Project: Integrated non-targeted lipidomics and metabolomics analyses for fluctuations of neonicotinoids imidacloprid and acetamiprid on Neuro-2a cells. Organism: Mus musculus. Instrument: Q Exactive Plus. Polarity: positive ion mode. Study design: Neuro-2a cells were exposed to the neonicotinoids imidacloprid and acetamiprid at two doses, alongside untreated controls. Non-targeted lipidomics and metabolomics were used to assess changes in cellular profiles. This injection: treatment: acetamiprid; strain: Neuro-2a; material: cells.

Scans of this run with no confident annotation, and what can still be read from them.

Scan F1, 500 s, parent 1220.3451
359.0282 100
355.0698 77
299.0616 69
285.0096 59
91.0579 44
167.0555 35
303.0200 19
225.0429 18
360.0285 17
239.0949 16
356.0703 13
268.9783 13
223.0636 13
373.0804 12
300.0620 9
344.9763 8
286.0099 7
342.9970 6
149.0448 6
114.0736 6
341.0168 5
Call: Likely siloxane background ion.

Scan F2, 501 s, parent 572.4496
555.4232 100 C36H59O2S+
91.0548 55 C7H7+
556.4265 31
105.0703 15 C8H9+
387.2346 13
95.0860 7 C7H11+
373.2201 7 C23H33O2S+
401.2502 6
81.0705 6 C6H9+
57.0707 6 C4H9+
71.0863 5 C5H11+
119.0859 5 C9H11+
123.1170 5
85.1018 4 C6H13+
109.1016 4 C8H13+
133.1010 4 C10H13+
Call: Tentatively 1-dodecyl-4-(4-dodecylphenyl)sulfonylbenzene, CCCCCCCCCCCCc1ccc(S(=O)(=O)c2ccc(CCCCCCCCCCCC)cc2)cc1 or a related isomer (C36H58O2S, [M+NH4]+). Likely class: Benzene and substituted derivatives.
Ranked candidates for C36H58O2S [M+NH4]+: 1-dodecyl-4-(4-dodecylphenyl)sulfonylbenzene, CCCCCCCCCCCCc1ccc(S(=O)(=O)c2ccc(CCCCCCCCCCCC)cc2)cc1: 0.32; 1-dodecyl-3-(3-dodecylphenyl)sulfonylbenzene, CCCCCCCCCCCCc1cccc(S(=O)(=O)c2cccc(CCCCCCCCCCCC)c2)c1: 0.18; other: 0.50

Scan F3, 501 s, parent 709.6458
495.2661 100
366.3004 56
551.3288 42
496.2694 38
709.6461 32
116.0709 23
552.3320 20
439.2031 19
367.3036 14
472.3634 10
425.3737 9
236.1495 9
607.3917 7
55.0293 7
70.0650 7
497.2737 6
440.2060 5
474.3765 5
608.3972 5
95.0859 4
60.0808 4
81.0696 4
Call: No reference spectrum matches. Formula: undetermined. Fragments with one fitting formula: 116.0709 C5H10NO2+, 70.0650 C4H8N+, 55.0293 C2H3N2+.

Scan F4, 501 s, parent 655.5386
655.5389 100 precursor
399.2985 50 C23H40N2NaO2+
373.2829 19 C21H38N2NaO2+
115.0870 15 C5H11N2O+
400.3029 8
70.0659 4 C4H8N+
116.0905 3
374.2861 3
89.0603 2
95.0861 2 C7H11+
Call: Ion formula probably C39H72N2NaO4+.

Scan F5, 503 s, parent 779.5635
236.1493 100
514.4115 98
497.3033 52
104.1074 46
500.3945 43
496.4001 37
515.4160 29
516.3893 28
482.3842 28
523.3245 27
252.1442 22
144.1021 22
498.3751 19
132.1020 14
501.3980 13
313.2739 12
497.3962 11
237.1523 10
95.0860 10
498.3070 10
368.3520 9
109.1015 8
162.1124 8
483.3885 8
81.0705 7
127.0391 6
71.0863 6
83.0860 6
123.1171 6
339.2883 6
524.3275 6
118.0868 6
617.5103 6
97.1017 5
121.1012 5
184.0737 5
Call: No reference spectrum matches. Formula: undetermined. Fragments with one fitting formula: 121.1012 C9H13+, 118.0868 C5H12NO2+, 109.1015 C8H13+, 104.1074 C5H14NO+, 97.1017 C7H13+, 95.0860 C7H11+, 83.0860 C6H11+, 81.0705 C6H9+, 71.0863 C5H11+. Often a marker: 104.1074 (choline); isomers are possible.

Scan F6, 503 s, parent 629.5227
629.5233 100 precursor
373.2827 66 C21H38N2NaO2+
374.2860 11
69.9476 6
74.0972 3 C4H12N+
95.0862 3 C7H11+
Call: Ion C37H70N2NaO4+, likely [M+Na]+ of C37H70N2O4; structure open. Another ion of the same compound would help confirm this.

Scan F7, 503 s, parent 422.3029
80.9485 100
97.1016 64 C7H13+
95.0861 59 C7H11+
149.0183 51
90.9771 50
83.0861 49 C6H11+
109.1015 49 C8H13+
71.0863 46 C5H11+
57.0707 45 C4H9+
81.0706 44 C6H9+
85.1018 43 C6H13+
69.0706 36 C5H9+
107.9669 36
111.1170 33 C8H15+
123.1170 33
89.0603 32
171.1384 31 C10H19O2+
172.1414 26
82.9455 23
133.0862 23
96.9223 20
250.9817 18
121.1013 15 C9H13+
135.1171 14 C10H15+
125.1329 13 C9H17+
137.1320 12 C10H17+
268.9473 9
149.1326 8 C11H17+
394.3018 8
67.0550 7 C5H7+
93.0705 7 C7H9+
98.1046 7
133.1004 6
164.9205 6
55.0551 6 C4H7+
177.1644 5 C13H21+
Call: The ion is C23H45KNO3+. Another ion of the same compound would help confirm this.

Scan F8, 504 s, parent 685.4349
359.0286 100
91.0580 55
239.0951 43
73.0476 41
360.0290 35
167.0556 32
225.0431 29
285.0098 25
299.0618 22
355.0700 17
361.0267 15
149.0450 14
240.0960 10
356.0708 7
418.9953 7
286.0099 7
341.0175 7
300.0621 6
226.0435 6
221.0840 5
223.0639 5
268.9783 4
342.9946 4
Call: Likely siloxane background ion. This scan alone may not settle the call.
